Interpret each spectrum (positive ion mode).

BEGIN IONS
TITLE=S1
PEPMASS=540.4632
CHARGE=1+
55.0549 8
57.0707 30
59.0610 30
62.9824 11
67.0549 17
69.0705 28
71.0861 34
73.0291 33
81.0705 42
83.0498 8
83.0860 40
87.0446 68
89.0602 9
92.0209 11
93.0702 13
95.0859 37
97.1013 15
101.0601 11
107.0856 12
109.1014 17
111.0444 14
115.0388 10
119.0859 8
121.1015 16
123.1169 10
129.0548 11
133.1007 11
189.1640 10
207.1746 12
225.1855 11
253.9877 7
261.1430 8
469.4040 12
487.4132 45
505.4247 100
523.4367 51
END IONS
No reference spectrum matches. Formula: undetermined. Small ions: 129.0548 C6H9O3+, 123.1169 C9H15+, 121.1015 C9H13+, 119.0859 C9H11+, 115.0388 C5H7O3+, 111.0444 C6H7O2+, 109.1014 C8H13+, 107.0856 C8H11+, 101.0601 C5H9O2+, 97.1013 C7H13+, 95.0859 C7H11+, 93.0702 C7H9+, 89.0602 C4H9O2+, 87.0446 C4H7O2+, 83.0860 C6H11+, 83.0498 C5H7O+, 81.0705 C6H9+, 73.0291 C3H5O2+, 71.0861 C5H11+, 69.0705 C5H9+, 67.0549 C5H7+, 59.0610 C2H7N2+, 55.0549 C4H7+. Elutes at 8.3 min.

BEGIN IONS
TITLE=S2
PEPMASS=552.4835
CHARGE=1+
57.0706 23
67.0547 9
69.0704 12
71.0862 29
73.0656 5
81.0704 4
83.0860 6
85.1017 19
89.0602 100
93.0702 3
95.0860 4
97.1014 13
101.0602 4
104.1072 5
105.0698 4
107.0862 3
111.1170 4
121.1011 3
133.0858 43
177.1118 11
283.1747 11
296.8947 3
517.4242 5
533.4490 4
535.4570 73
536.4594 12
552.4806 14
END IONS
[M+NH4]+ of C30H62O7; a weak lead is CCCCCCCCCCCCCCCCCCOCCOCCOCCOCCOCCOCCO or something close to it. Estimated probability 0.63. Elutes at 8.3 min.
Possible structures for C30H62O7 [M+NH4]+ (probability): CCCCCCCCCCCCCCCCCCOCCOCCOCCOCCOCCOCCO 63% | something else 37%
Peak formulas, by exact mass: m/z 552.4806 precursor | m/z 535.4570 C30H63O7+ (NH3 lost) | m/z 101.0602 C5H9O2+ | m/z 97.1014 C7H13+ | m/z 95.0860 C7H11+ | m/z 85.1017 C6H13+ | m/z 83.0860 C6H11+ | m/z 81.0704 C6H9+ | m/z 73.0656 C4H9O+ | m/z 71.0862 C5H11+ | m/z 69.0704 C5H9+ | m/z 67.0547 C5H7+ | m/z 57.0706 C4H9+

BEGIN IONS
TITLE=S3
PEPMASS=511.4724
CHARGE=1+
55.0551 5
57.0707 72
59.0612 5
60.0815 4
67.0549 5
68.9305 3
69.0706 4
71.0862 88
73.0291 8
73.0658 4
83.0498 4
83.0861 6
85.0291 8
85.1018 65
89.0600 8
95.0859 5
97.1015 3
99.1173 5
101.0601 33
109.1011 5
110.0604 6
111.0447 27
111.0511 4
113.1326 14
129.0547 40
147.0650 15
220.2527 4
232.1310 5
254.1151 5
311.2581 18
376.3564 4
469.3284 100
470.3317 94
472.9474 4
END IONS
The ion is C32H63O4+. Likely class: Fatty Acyls. Estimated probability 0.99. Elutes at 8.4 min.
Peak formulas, by exact mass: m/z 147.0650 C6H11O4+ | m/z 129.0547 C6H9O3+ | m/z 113.1326 C8H17+ | m/z 111.0447 C6H7O2+ | m/z 109.1011 C8H13+ | m/z 101.0601 C5H9O2+ | m/z 99.1173 C7H15+ | m/z 95.0859 C7H11+ | m/z 85.1018 C6H13+ | m/z 85.0291 C4H5O2+ | m/z 83.0861 C6H11+ | m/z 73.0291 C3H5O2+ | m/z 71.0862 C5H11+ | m/z 67.0549 C5H7+ | m/z 57.0707 C4H9+ | m/z 55.0551 C4H7+

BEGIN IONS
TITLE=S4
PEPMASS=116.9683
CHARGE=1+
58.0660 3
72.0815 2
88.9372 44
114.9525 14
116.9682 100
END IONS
Likely inorganic or metal-containing ion. Estimated probability 0.80. Elutes at 8.4 min.

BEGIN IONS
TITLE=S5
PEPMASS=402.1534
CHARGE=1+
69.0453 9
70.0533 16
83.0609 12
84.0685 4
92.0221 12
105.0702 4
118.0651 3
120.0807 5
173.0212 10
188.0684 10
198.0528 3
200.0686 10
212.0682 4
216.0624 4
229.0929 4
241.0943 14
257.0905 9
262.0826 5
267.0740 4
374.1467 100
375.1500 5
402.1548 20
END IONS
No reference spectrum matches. Formula: undetermined. Small ions: 83.0609 C4H7N2+, 69.0453 C3H5N2+. Elutes at 8.4 min.

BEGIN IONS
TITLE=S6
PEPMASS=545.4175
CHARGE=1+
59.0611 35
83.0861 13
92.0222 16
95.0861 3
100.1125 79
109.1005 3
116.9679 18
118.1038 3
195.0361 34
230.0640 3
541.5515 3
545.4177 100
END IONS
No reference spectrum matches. Formula: undetermined. Small ions: 100.1125 C6H14N+, 83.0861 C6H11+. Elutes at 8.4 min.

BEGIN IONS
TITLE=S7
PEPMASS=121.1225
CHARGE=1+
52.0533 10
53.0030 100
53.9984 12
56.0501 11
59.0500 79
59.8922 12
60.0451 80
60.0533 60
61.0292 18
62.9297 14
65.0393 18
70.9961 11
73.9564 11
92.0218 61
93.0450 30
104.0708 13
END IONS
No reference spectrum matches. Formula: undetermined. Elutes at 8.4 min.

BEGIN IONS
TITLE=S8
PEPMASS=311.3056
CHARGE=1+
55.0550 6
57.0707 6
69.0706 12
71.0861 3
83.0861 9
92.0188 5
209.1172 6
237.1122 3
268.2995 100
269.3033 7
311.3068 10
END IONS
The ion is C19H39N2O+. Elutes at 8.4 min.

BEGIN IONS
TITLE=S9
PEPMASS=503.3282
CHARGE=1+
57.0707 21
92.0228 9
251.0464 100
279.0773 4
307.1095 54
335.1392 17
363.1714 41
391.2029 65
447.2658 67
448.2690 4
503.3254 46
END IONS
The ion is C30H48O4P+. Elutes at 8.4 min.

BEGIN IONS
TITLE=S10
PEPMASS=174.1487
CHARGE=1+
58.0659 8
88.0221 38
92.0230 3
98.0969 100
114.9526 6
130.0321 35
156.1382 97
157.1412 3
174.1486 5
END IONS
The ion is C9H20NO2+. Estimated probability 1.00. Elutes at 8.5 min.
Possible structures for C9H21NO3 [M+H-H2O]+ (probability): Triisopropanolamine, CC(O)CN(CC(C)O)CC(C)O 30% | something else 70%
Peak formulas, by exact mass: m/z 174.1486 precursor | m/z 156.1382 C9H18NO+ (H2O lost) | m/z 98.0969 C6H12N+ (C3H8O2 lost) | m/z 58.0659 C3H8N+

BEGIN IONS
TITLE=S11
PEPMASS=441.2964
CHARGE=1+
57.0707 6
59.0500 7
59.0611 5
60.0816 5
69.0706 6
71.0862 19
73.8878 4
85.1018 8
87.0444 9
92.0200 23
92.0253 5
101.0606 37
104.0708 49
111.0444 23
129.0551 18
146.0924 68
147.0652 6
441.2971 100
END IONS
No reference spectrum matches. Formula: undetermined. Small ions: 129.0551 C6H9O3+, 111.0444 C6H7O2+, 104.0708 C4H10NO2+, 87.0444 C4H7O2+, 85.1018 C6H13+, 71.0862 C5H11+, 69.0706 C5H9+. Elutes at 8.5 min.

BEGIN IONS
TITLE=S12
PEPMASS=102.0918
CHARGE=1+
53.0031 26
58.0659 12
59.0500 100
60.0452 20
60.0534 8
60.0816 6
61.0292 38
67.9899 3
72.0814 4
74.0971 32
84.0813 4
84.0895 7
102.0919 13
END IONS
Ion formula probably C5H12NO+. Estimated probability 0.90. Elutes at 8.5 min.
Peak formulas, by exact mass: m/z 102.0919 precursor | m/z 84.0813 C5H10N+ (H2O lost) | m/z 74.0971 C4H12N+ (CO lost) | m/z 72.0814 C4H10N+ (CH2O lost) | m/z 60.0816 C3H10N+ (C2H2O lost) | m/z 60.0452 C2H6NO+ (C3H6 lost) | m/z 59.0500 C3H7O+ (C2H5N lost) | m/z 58.0659 C3H8N+ (C2H4O lost)

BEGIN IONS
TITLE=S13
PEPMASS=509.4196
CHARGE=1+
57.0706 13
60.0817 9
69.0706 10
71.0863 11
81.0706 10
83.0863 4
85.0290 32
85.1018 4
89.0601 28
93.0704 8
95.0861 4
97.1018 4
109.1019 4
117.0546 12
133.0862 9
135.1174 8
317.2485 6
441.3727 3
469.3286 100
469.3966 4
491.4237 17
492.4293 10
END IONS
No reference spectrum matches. Formula: undetermined. Small ions: 135.1174 C10H15+, 133.0862 C6H13O3+, 117.0546 C5H9O3+, 93.0704 C7H9+, 89.0601 C4H9O2+, 85.0290 C4H5O2+, 81.0706 C6H9+, 71.0863 C5H11+, 69.0706 C5H9+, 57.0706 C4H9+. Elutes at 8.5 min.

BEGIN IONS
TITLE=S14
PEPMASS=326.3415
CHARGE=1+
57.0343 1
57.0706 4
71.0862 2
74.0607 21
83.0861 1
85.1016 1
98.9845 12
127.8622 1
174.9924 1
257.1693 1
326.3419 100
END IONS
Ion C21H44NO+, likely [M+H]+ of C21H43NO; structure open. Estimated probability 0.81. Elutes at 8.6 min.
Possible structures for C21H43NO [M+H]+ (probability): N-methyl-N-octadecylacetamide, CCCCCCCCCCCCCCCCCCN(C)C(C)=O 6% | N-nonadecylacetamide, CCCCCCCCCCCCCCCCCCCNC(C)=O 5% | something else 89%
Peak formulas, by exact mass: m/z 326.3419 precursor | m/z 85.1016 C6H13+ | m/z 83.0861 C6H11+ | m/z 74.0607 C3H8NO+ | m/z 71.0862 C5H11+ | m/z 57.0706 C4H9+ | m/z 57.0343 C3H5O+

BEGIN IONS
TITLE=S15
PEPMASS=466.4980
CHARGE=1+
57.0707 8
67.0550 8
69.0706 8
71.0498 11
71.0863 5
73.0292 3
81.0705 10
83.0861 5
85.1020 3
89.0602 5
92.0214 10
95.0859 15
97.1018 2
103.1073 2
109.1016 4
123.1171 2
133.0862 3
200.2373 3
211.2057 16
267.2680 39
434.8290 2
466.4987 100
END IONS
Ion C31H64NO+, likely [M]+ of C31H64NO; structure open. Estimated probability 0.80. Elutes at 8.6 min.
Possible structures for C31H64NO [M]+ (probability): CCCCCCCCCCCCCC(=O)CCCC[N+](C)(C)CCCCCCCCCCC (in silico) 17% | something else 83%
Peak formulas, by exact mass: m/z 466.4987 precursor | m/z 211.2057 C14H27O+ | m/z 200.2373 C13H30N+ | m/z 123.1171 C9H15+ | m/z 109.1016 C8H13+ | m/z 97.1018 C7H13+ | m/z 95.0859 C7H11+ | m/z 85.1020 C6H13+ | m/z 83.0861 C6H11+ | m/z 81.0705 C6H9+ | m/z 71.0863 C5H11+ | m/z 71.0498 C4H7O+ | m/z 69.0706 C5H9+ | m/z 67.0550 C5H7+ | m/z 57.0707 C4H9+

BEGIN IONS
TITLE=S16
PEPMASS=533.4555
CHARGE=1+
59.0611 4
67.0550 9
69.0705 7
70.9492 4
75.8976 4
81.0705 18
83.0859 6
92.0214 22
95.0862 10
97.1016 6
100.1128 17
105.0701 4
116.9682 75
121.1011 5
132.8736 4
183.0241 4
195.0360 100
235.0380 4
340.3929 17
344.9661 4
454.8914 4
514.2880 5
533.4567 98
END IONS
Ion formula probably C32H62NaO4+. This ion alone may not settle the call. Much of the strong signal is not assigned to this ion. Elutes at 8.6 min.

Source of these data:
Species: Homo sapiens
MS platform: Q-Exactive MS
Study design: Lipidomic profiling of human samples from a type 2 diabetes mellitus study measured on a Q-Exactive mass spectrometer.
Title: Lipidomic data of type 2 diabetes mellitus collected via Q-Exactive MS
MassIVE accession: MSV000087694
